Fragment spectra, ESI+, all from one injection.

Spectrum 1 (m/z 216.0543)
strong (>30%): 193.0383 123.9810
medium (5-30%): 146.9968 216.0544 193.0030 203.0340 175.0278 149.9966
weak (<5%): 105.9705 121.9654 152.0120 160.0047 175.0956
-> Reads as iron adduct ion (FeC7H16N2O2+). Estimated probability 0.87. RT = 5.8 min

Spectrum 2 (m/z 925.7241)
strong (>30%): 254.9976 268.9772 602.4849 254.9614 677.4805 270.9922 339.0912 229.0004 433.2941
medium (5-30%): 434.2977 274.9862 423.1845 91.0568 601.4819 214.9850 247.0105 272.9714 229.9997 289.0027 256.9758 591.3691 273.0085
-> No annotation. RT = 5.8 min

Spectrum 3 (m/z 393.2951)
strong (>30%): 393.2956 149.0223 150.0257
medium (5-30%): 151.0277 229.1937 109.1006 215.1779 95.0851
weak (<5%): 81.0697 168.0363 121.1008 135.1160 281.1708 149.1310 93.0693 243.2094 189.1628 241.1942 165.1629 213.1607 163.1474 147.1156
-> Tentative composition C22H42NaO4+. This spectrum alone may not be enough to confirm it. RT = 5.8 min

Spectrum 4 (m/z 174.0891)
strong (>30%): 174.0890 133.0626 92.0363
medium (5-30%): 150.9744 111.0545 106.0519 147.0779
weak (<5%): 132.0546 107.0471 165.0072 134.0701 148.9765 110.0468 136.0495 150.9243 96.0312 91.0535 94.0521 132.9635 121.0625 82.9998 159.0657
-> Losses from the precursor: HCN to 147.0779. Fragments with one fitting formula: 132.0546 C7H6N3+. RT = 5.8 min

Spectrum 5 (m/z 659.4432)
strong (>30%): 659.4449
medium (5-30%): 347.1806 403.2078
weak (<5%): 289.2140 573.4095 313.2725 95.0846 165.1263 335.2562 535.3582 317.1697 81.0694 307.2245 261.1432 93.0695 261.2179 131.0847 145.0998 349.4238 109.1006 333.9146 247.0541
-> Tentative composition C37H64NaO8+. Estimated probability 0.72. RT = 5.8 min.
Peak formulas, by exact mass: 659.4449 = C37H64NaO8+ (precursor) | 403.2078 = C21H32NaO6+ | 347.1806 = C18H28NaO5+ | 335.2562 = C21H35O3+ | 317.1697 = C17H26NaO4+ | 313.2725 = C19H37O3+ | 307.2245 = C19H31O3+ | 289.2140 = C19H29O2+ | 261.2179 = C16H30NaO+ | 165.1263 = C11H17O+ | 145.0998 = C11H13+ | 131.0847 = C10H11+ | 109.1006 = C8H13+ | 95.0846 = C7H11+ | 93.0695 = C7H9+ | 81.0694 = C6H9+

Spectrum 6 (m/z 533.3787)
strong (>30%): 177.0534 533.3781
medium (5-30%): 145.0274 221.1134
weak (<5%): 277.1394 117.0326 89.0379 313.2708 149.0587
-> [M+H]+ of C32H52O6; probably COc1cc(C=CC(=O)OCCCCCCCCCCCCCCCCCCCCCC(=O)O)ccc1O or a near isomer. Estimated probability 0.71. RT = 5.9 min.
Peak formulas, by exact mass: 533.3781 = C32H53O6+ (precursor) | 177.0534 = C10H9O3+ | 145.0274 = C9H5O2+
Structure candidates for C32H52O6 [M+H]+, most likely first: 0.71 COc1cc(C=CC(=O)OCCCCCCCCCCCCCCCCCCCCCC(=O)O)ccc1O | 0.29 none of these

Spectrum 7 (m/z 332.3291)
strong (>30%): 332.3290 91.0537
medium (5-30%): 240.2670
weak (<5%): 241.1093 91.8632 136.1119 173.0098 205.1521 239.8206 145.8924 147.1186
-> Tentatively Benzyl-dimethyl-tetradecylammonium, CCCCCCCCCCCCCC[N+](C)(C)Cc1ccccc1 or a related isomer (C23H42N, [M]+). Estimated probability 0.60. RT = 5.9 min.
Peak formulas, by exact mass: 332.3290 = C23H42N+ (precursor) | 240.2670 = C16H34N+ | 91.0537 = C7H7+
Structure candidates, most likely first: 0.60 Benzyl-dimethyl-tetradecylammonium, CCCCCCCCCCCCCC[N+](C)(C)Cc1ccccc1 as [M]+ | 0.06 Piptamine(antibiotic), CCCCCCCCCCCCCCCN(C)Cc1ccccc1 as [M+H]+ | 0.04 N-benzylhexadecan-1-amine, CCCCCCCCCCCCCCCCNCc1ccccc1 as [M+H]+ | 0.30 none of these

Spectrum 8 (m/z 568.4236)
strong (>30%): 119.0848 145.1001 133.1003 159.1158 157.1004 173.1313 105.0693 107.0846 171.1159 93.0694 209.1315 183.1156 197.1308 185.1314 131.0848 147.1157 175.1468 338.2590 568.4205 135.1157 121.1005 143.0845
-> Formula candidates: C36H59NO2P+ (score 0.10, explains 100%). Fragments with one fitting formula: 173.1313 C13H17+, 171.1159 C13H15+, 159.1158 C12H15+, 157.1004 C12H13+, 147.1157 C11H15+, 145.1001 C11H13+, 143.0845 C11H11+, 135.1157 C10H15+, 133.1003 C10H13+, 131.0848 C10H11+, 121.1005 C9H13+, 119.0848 C9H11+, 107.0846 C8H11+, 105.0693 C8H9+, 93.0694 C7H9+. RT = 5.9 min

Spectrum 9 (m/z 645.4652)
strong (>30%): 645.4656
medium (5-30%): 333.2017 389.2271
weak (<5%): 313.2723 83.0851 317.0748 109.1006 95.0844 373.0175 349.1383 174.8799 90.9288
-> Tentative composition C37H66NaO7+. Estimated probability 0.56. RT = 6.0 min.
Peak formulas, by exact mass: 645.4656 = C37H66NaO7+ (precursor) | 389.2271 = C21H34NaO5+ | 333.2017 = C18H30NaO4+ | 313.2723 = C19H37O3+ | 109.1006 = C8H13+ | 95.0844 = C7H11+ | 83.0851 = C6H11+

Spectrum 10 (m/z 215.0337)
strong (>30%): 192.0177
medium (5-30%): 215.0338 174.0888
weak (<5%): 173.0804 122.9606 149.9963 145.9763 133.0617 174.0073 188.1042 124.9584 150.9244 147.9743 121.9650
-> Reads as iron adduct ion (FeC6H13N3O2+). Estimated probability 0.63. RT = 6.0 min

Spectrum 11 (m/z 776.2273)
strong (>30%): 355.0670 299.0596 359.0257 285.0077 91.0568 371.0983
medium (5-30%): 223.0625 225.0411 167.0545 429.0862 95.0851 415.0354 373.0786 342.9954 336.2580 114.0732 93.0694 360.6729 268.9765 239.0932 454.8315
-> Likely siloxane background ion. Estimated probability 0.95. RT = 6.0 min

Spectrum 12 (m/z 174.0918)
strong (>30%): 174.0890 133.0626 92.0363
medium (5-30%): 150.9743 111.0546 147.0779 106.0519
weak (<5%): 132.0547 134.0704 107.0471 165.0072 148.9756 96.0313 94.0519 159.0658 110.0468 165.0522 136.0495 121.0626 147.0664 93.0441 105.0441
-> Unassigned. RT = 6.1 min

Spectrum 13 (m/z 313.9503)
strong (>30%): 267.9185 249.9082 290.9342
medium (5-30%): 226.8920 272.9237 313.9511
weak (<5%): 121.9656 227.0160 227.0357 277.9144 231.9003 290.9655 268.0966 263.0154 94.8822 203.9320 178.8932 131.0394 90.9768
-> Likely inorganic or metal-containing ion. Estimated probability 0.80. RT = 6.1 min

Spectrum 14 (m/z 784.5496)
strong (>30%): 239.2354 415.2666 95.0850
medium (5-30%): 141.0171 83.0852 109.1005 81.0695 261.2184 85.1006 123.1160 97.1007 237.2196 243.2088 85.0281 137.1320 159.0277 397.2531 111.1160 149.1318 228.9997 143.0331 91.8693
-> Fragments with one fitting formula: 149.1318 C11H17+, 143.0331 C6H7O4+, 137.1320 C10H17+, 123.1160 C9H15+, 111.1160 C8H15+, 109.1005 C8H13+, 97.1007 C7H13+, 95.0850 C7H11+, 85.1006 C6H13+, 85.0281 C4H5O2+, 83.0852 C6H11+, 81.0695 C6H9+. RT = 6.1 min

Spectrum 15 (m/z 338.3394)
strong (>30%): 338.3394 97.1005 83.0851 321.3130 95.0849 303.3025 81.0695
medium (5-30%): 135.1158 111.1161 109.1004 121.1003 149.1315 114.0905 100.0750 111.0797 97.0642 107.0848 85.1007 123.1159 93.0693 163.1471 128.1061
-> C22H44NO+; most likely C22H43NO as [M+H]+. No structure assigned. Class: Fatty Acyls. Estimated probability 0.98. RT = 6.1 min.
Peak formulas, by exact mass: 338.3394 = C22H44NO+ (precursor) | 321.3130 = C22H41O+ | 303.3025 = C22H39+ | 163.1471 = C12H19+ | 149.1315 = C11H17+ | 135.1158 = C10H15+ | 128.1061 = C7H14NO+ | 123.1159 = C9H15+ | 121.1003 = C9H13+ | 114.0905 = C6H12NO+ | 111.1161 = C8H15+ | 111.0797 = C7H11O+ | 109.1004 = C8H13+ | 107.0848 = C8H11+ | 100.0750 = C5H10NO+ | 97.1005 = C7H13+ | 97.0642 = C6H9O+ | 95.0849 = C7H11+ | 93.0693 = C7H9+ | 85.1007 = C6H13+ | 83.0851 = C6H11+ | 81.0695 = C6H9+

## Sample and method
Source: Cucumis melo
Mass spectrometer: Q Exactive
Preparation in this study: Radicles extracted with methanol; C18 UHPLC (Kinetex 50x2 mm) with water/acetonitrile + 0.1% formic acid gradient; Q-Exactive positive-mode data-dependent MS/MS.
This injection: treatment: water control; material: seed radicle
Study: Bacterized roots 3 (missing samples)
Tags: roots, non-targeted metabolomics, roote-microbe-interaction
